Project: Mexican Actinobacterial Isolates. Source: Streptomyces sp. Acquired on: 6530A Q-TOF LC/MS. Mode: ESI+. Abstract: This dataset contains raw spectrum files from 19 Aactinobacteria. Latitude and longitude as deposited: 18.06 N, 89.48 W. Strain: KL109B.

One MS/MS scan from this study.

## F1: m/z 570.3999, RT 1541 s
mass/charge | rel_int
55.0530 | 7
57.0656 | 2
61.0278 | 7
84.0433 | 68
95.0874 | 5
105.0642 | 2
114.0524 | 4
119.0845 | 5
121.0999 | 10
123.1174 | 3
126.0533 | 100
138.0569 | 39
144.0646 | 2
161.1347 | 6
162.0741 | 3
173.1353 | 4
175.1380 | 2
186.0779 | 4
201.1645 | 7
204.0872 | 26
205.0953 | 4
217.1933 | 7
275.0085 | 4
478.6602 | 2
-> By mass alone: 61.0278 C2H5O2+, 55.0530 C4H7+.
